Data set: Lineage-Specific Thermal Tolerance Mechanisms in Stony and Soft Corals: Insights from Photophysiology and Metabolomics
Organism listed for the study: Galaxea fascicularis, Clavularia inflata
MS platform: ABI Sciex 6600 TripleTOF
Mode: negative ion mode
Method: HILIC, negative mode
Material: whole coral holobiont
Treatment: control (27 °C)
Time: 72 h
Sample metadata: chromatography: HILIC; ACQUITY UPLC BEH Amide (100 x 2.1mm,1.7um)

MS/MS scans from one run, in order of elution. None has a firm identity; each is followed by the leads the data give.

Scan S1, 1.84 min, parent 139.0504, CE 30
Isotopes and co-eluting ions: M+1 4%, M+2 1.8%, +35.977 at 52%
59.015 | 71 C2H3O2- (C4H4N2 lost) / 65.016 | 100 / 65.998 | 82 C3NO- (C3H7NO lost) / 79.959 | 28
Best ion formula, uncertain: C6H7N2O2-. Confidence 0.85.

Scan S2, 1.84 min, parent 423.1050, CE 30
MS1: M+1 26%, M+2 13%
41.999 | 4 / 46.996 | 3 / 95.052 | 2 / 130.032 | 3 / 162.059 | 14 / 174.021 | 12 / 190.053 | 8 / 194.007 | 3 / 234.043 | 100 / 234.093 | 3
Ranked ion formulas (unconfirmed): C19H23N2O5S2- (96% of fragment height).

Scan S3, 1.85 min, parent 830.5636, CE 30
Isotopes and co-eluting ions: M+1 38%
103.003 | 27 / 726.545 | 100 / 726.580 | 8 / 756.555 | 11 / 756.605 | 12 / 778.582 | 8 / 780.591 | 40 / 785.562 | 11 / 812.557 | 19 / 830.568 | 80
Neutral losses: H2O to 812.557. Small ions: 103.003 C3H3O4-.

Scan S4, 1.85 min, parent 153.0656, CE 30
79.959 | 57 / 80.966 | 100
Best ion formula, uncertain: C7H9N2O2-. A better scan would help confirm this. Much of the strong signal is not assigned to this ion. The spectrum may be mixed.

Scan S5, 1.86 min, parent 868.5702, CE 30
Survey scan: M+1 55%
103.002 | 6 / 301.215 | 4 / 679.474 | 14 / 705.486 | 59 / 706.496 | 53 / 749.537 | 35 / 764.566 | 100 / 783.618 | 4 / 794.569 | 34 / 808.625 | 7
Neutral losses: C2H2O3 to 794.569. Small ions: 103.002 C3H3O4-.

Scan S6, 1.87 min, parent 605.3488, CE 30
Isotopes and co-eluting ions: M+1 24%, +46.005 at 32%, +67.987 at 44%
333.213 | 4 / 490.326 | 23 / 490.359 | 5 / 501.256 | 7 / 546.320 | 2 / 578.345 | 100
Not annotated.

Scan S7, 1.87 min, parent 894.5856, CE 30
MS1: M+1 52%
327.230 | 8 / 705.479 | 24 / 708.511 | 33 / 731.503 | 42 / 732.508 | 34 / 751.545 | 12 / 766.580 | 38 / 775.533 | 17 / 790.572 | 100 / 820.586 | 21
Best ion formula, uncertain: C47H86NNaO11P-. This ion alone may not settle the call. Confidence 0.58.

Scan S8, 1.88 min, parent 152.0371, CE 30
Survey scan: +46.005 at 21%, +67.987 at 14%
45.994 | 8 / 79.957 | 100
Best ion formula, uncertain: C4H10NO3S-. Confidence 0.68.

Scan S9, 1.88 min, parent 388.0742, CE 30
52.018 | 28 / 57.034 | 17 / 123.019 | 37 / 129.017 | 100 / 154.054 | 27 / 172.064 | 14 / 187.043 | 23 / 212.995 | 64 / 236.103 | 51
Small ions: 57.034 C3H5O-, 52.018 C3H2N-. The spectrum may be mixed.

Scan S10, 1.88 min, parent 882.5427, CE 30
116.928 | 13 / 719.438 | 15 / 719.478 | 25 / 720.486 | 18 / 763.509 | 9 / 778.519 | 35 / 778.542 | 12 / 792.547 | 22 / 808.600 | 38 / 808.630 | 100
Best ion formula, uncertain: C45H82NNaO12P-. This ion alone may not settle the call. The spectrum may be mixed.

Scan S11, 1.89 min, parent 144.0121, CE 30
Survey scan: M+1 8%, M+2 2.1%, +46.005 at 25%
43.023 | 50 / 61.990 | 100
Composition C5H6NO2S-; not identified further. This ion alone may not settle the call. Much of the strong signal is not assigned to this ion.

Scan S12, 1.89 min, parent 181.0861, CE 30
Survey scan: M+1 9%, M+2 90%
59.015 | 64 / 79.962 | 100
Best ion formula, uncertain: C10H13O3-. This ion alone may not settle the call. Much of the strong signal is not assigned to this ion.

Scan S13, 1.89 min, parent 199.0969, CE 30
41.004 | 21 C2HO- / 68.012 | 61 / 75.008 | 100 C2H3O3- / 84.021 | 15
Best ion formula, uncertain: C10H15O4-. Confidence 0.81. The spectrum may be mixed.

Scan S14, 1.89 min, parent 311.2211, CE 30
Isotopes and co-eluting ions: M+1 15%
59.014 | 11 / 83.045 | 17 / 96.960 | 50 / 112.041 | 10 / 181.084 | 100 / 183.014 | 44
Small ions: 59.014 C2H3O2-.

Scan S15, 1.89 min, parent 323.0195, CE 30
59.013 | 44 C2H3O2- / 59.018 | 12 / 71.014 | 34 C3H3O2- / 73.031 | 37 / 89.033 | 20 / 96.966 | 48 / 101.021 | 44 / 111.017 | 100 / 112.041 | 29 C5H6NO2- / 210.994 | 63
Composition C9H11N2O9S-; not identified further. A better scan would help confirm this. Confidence 0.96. The spectrum may be mixed.
